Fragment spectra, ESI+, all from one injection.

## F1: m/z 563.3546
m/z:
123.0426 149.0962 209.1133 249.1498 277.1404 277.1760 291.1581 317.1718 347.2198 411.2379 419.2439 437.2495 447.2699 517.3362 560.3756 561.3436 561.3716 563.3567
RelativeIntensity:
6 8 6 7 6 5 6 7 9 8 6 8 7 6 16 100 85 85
Tentative composition C30H52NaO8+. tR 8.4 min.

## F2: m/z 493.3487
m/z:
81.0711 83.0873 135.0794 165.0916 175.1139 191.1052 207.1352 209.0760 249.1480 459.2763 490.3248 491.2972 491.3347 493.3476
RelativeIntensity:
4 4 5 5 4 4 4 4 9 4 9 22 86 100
Tentative composition C27H50NaO6+. A better scan would help confirm this. tR 8.4 min.

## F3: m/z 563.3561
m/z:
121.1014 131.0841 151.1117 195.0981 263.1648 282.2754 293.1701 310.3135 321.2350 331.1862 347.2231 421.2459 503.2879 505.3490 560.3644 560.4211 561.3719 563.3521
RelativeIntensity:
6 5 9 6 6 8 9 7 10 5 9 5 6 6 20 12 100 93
Small ions: 151.1117 C10H15O+, 121.1014 C9H13+. tR 8.4 min.

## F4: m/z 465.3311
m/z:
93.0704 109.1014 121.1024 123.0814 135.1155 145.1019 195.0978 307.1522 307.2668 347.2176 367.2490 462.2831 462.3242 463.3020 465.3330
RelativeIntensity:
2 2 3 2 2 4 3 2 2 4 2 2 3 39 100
The ion is C29H46NaO3+. This ion alone may not settle the call. tR 8.4 min.

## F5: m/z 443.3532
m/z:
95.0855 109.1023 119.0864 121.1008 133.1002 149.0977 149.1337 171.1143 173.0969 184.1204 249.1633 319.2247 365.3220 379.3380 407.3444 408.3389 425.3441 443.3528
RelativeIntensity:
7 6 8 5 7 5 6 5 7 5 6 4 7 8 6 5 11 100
The ion is C29H47O3+. A better scan would help confirm this. tR 8.4 min.

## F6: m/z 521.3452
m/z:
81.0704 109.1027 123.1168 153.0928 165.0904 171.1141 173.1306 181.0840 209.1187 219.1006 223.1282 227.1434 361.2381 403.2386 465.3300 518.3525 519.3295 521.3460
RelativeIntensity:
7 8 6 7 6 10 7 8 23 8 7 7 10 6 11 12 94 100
Small ions: 123.1168 C9H15+, 81.0704 C6H9+. tR 8.4 min.

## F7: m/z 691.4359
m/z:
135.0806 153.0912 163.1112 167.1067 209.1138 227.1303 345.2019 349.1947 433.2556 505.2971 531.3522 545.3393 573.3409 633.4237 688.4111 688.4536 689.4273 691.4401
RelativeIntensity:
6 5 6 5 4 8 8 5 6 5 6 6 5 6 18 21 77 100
Small ions: 153.0912 C9H13O2+, 135.0806 C9H11O+. tR 8.5 min.

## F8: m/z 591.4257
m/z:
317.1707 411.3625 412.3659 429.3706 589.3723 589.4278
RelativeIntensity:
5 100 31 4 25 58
Ion C35H59O7+, likely [M+H]+ of C35H58O7; structure open. tR 8.5 min.

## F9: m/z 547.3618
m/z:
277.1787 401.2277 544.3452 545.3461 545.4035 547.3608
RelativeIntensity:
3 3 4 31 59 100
Tentative composition C30H52NaO7+. A better scan would help confirm this. tR 8.5 min.

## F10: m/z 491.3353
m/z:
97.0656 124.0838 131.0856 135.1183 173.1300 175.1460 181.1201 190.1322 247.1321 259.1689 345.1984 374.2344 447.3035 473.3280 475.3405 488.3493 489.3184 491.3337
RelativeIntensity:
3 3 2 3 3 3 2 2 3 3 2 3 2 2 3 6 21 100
Tentative composition C27H48NaO6+. A better scan would help confirm this. tR 8.6 min.

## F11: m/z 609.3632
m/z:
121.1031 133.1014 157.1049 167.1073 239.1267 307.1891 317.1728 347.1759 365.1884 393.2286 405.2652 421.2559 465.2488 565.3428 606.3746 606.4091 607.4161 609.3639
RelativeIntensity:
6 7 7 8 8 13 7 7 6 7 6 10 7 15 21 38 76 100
Small ions: 133.1014 C10H13+. tR 8.6 min.

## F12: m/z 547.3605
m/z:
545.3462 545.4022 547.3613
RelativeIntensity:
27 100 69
Tentative composition C30H52NaO7+. A better scan would help confirm this. tR 8.6 min.

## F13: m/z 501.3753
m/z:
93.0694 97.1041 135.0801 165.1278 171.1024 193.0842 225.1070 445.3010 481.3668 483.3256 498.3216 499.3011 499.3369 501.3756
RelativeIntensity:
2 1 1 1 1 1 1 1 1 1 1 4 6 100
Small ions: 165.1278 C11H17O+, 135.0801 C9H11O+, 93.0694 C7H9+. tR 8.6 min.

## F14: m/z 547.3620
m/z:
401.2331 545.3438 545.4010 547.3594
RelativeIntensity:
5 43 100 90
Tentative composition C30H52NaO7+. A better scan would help confirm this. tR 8.6 min.

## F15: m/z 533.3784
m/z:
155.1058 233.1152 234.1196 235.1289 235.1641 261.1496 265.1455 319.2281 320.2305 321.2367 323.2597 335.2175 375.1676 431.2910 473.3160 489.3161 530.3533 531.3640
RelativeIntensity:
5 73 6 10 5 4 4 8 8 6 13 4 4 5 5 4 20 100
Tentative composition C30H54NaO6+. tR 8.7 min.

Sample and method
Organism: Homo sapiens
Mass spectrometer: maXis
Study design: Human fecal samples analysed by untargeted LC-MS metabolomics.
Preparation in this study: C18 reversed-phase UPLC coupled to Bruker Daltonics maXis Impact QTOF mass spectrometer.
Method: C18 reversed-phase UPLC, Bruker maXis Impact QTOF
Material: feces
Title: ONR - Human- QTOF
